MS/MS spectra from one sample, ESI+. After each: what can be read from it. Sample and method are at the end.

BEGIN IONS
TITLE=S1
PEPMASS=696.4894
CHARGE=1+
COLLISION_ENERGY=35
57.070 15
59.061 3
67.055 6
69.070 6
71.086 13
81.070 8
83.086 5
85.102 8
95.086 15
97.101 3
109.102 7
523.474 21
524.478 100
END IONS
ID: No annotation. Retention 1.0 min.

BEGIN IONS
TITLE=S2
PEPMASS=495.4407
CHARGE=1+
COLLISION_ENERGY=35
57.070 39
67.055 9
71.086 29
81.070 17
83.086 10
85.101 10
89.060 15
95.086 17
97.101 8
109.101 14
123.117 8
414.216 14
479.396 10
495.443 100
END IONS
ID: Tentative composition C31H59O4+. Retention 1.0 min.
Assigned peaks: 57.070 = C4H9+; 67.055 = C5H7+; 71.086 = C5H11+; 81.070 = C6H9+; 83.086 = C6H11+; 85.101 = C6H13+; 95.086 = C7H11+; 97.101 = C7H13+; 109.101 = C8H13+; 123.117 = C9H15+; 495.443 = C31H59O4+ (precursor)

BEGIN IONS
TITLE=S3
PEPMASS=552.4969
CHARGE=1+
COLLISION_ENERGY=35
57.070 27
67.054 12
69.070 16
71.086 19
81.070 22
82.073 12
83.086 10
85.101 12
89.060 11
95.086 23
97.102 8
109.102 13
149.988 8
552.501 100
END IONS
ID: Formula candidates: C34H66NO4+ (score 0.17, explains 73%). Retention 1.0 min.

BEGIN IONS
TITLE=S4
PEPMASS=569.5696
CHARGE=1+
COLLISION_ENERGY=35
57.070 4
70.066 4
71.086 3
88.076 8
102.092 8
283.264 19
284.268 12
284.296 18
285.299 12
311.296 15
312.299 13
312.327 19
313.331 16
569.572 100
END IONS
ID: Composition C36H74NO3+; not identified further. Class: Fatty Acyls. What was isolated is the M+1 isotope of that ion. Confidence 0.97. Retention 1.1 min.

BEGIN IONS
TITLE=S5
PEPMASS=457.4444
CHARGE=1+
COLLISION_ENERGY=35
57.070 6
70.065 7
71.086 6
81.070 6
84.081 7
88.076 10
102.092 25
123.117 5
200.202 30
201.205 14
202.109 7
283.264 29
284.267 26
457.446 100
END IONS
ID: Tentative composition C28H58NO3+. What was isolated is the M+1 isotope of that ion. Confidence 0.87. Retention 1.1 min.

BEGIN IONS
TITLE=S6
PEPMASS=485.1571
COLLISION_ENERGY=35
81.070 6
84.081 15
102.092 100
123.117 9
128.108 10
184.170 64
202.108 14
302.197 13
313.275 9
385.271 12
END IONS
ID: No annotation. The spectrum may be mixed. Retention 1.3 min.

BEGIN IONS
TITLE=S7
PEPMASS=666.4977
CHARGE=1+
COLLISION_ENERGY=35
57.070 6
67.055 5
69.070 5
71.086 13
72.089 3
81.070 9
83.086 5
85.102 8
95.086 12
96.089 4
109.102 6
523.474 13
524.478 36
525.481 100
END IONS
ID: Tentative composition C35H71NO8P+. What was isolated is the M+2 isotope of that ion. Confidence 0.84. Retention 1.3 min.

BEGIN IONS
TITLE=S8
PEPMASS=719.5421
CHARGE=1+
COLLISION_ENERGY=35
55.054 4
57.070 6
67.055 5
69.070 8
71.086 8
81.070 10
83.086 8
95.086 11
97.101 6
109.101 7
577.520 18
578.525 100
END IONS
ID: Tentative composition C39H77NO8P+. What was isolated is the M+1 isotope of that ion. Retention 1.7 min.

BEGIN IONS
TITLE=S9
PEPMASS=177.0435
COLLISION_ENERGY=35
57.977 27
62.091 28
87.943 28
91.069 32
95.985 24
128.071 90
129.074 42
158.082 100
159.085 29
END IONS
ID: No confident match or formula. Retention 1.9 min.

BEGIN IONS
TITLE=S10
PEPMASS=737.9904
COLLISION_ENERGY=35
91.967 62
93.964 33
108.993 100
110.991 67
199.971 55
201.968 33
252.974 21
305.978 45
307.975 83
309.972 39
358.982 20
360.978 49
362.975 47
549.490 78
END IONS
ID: Unknown. Retention 2.3 min.

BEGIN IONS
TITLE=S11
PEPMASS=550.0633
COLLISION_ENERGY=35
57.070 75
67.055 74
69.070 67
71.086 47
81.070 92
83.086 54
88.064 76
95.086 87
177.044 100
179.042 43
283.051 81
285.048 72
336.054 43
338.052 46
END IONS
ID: No confident match or formula. Retention 2.4 min.

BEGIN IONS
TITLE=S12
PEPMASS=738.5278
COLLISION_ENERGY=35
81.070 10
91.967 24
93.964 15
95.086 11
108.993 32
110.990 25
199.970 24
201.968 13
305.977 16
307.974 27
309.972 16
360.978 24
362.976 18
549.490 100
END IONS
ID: C38H77NO10P+; most likely C38H73O10P as [M+NH4]+. No structure assigned. Class: Glycerophospholipids. Confidence 0.75. The spectrum may be mixed. Retention 2.4 min.
Assigned peaks: 81.070 = C6H9+; 95.086 = C7H11+; 549.490 = C35H65O4+ loss of C3H12NO6P

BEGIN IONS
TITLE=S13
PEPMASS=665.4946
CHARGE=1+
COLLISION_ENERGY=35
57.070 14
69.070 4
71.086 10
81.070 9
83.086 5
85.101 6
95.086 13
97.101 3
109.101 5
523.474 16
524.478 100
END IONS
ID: Composition C35H71NO8P+; not identified further. What was isolated is the M+1 isotope of that ion. Retention 2.5 min.

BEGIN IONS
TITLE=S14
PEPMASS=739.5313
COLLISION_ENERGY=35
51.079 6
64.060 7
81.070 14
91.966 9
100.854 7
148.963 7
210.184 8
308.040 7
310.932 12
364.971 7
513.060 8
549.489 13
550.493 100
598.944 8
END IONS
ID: Composition C38H77NO10P+; not identified further. What was isolated is the M+1 isotope of that ion. Retention 2.5 min.

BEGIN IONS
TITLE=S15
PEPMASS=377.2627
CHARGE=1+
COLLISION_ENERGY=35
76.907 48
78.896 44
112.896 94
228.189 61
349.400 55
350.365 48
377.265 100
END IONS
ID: Tentative composition C21H34N3O3+. What was isolated is the M+1 isotope of that ion. Retention 2.5 min.

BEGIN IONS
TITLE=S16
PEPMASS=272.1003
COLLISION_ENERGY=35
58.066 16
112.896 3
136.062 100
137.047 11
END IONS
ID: Unassigned. Retention 2.6 min.

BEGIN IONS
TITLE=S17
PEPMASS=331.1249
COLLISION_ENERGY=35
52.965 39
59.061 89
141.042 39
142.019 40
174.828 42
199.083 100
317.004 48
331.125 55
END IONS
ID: C12H19N4O7+; most likely C12H18N4O7 as [M+H]+. No structure assigned. This scan alone may not settle the call. Confidence 0.80. Retention 2.7 min.
Assigned peaks: 59.061 = C2H7N2+; 141.042 = C4H5N4O2+ loss of C8H14O5; 199.083 = C7H11N4O3+ loss of C5H8O4; 331.125 = C12H19N4O7+ (precursor)

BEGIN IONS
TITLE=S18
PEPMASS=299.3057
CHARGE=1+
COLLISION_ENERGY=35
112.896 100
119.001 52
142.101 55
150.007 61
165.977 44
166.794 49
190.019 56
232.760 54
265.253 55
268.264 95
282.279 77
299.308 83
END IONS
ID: Tentative composition C18H39N2O+. Some main peaks are unassigned, so the spectrum may be mixed. Retention 3.3 min.

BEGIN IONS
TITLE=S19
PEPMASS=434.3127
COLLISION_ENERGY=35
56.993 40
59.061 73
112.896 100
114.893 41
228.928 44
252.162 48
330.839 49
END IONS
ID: Tentative composition C23H40N5O3+. This ion alone may not settle the call. Some main peaks are unassigned, so the spectrum may be mixed. Retention 4.3 min.

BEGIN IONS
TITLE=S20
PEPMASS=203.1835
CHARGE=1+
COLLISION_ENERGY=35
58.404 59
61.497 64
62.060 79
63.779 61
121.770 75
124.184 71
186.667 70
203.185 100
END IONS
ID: Composition C11H24NO2+; not identified further. What was isolated is the M+1 isotope of that ion. The spectrum may be mixed. Retention 4.3 min.

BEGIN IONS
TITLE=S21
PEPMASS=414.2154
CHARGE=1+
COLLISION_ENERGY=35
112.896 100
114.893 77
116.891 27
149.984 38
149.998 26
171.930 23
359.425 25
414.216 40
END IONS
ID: Tentative composition C21H33KN3O3+. This ion alone may not settle the call. Some main peaks are unassigned, so the spectrum may be mixed. The spectrum may be mixed. Retention 4.3 min.

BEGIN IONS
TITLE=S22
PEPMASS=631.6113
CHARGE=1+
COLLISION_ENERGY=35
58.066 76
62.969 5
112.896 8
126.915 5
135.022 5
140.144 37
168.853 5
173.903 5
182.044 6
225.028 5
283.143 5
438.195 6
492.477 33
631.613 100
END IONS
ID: Unassigned. Retention 5.1 min.

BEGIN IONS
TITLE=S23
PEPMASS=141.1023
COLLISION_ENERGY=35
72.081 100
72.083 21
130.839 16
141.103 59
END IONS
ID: C7H13N2O+; most likely C7H12N2O as [M+H]+. No structure assigned. Confidence 0.80. Retention 5.2 min.
Assigned peaks: 72.081 = C4H10N+ loss of C3H3NO; 141.103 = C7H13N2O+ (precursor)

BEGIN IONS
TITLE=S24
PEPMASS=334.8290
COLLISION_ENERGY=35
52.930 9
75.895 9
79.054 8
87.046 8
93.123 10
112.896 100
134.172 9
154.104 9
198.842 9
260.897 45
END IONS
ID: Reads as inorganic or metal-containing ion. Confidence 0.65. Retention 5.4 min.

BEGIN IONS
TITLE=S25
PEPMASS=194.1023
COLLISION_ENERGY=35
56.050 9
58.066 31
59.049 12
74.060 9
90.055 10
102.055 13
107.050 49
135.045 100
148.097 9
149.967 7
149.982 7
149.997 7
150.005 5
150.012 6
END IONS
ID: Composition C7H16NO5+; not identified further. The spectrum may be mixed. Retention 5.9 min.

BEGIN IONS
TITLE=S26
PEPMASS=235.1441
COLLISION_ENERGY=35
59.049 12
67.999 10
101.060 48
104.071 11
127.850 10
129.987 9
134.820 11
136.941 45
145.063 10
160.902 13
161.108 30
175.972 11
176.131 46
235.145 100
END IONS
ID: Tentative composition C13H19N2O2+. Confidence 0.64. The spectrum may be mixed. Retention 6.0 min.
Assigned peaks: 59.049 = C3H7O+ loss of C10H12N2O; 101.060 = C5H9O2+ loss of C8H10N2; 104.071 = C4H10NO2+ loss of C9H9N; 161.108 = C10H13N2+ loss of C3H6O2; 176.131 = C11H16N2+•; 235.145 = C13H19N2O2+ (precursor)

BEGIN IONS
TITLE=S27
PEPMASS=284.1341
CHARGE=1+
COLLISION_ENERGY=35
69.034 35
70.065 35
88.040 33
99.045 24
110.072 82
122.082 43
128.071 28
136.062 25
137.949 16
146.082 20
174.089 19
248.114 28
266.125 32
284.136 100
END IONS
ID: C10H22NO8+; most likely C10H21NO8 as [M+H]+. No structure assigned. This scan alone may not settle the call. Confidence 0.92. Retention 6.2 min.
Assigned peaks: 69.034 = C4H5O+; 70.065 = C4H8N+; 88.040 = C3H6NO2+ loss of C7H16O6; 99.045 = C5H7O2+ loss of C5H15NO6; 122.082 = C4H12NO3+ loss of C6H10O5; 128.071 = C6H10NO2+ loss of C4H12O6; 146.082 = C6H12NO3+ loss of C4H10O5; 248.114 = C10H18NO6+ loss of 2 H2O; 266.125 = C10H20NO7+ loss of H2O; 284.136 = C10H22NO8+ (precursor)

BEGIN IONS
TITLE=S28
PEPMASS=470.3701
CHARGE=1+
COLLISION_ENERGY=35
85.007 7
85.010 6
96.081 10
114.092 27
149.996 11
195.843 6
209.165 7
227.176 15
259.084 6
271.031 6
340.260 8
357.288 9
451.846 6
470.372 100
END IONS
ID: Composition C24H48N5O4+; not identified further. Class: Carboxylic acids and derivatives. This scan alone may not settle the call. Confidence 0.97. Retention 6.4 min.
Assigned peaks: 96.081 = C6H10N+; 114.092 = C6H12NO+; 209.165 = C12H21N2O+; 227.176 = C12H23N2O2+; 340.260 = C18H34N3O3+ loss of C6H14N2O; 357.288 = C18H37N4O3+ loss of C6H11NO; 470.372 = C24H48N5O4+ (precursor)

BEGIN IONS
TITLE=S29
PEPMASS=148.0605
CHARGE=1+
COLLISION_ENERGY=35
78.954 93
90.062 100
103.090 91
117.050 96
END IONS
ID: Composition C5H10NO4+; not identified further. Some main peaks are unassigned, so the spectrum may be mixed. Retention 9.4 min.

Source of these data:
Organism or sample type: Vibrio cholerae
Instrument: Thermo Fusion Orbitrap
This injection: material: bacterial cells; strain: N16961 background; method: hilic pos; factor: mutanat; sample source: Bacterial origin
Dataset: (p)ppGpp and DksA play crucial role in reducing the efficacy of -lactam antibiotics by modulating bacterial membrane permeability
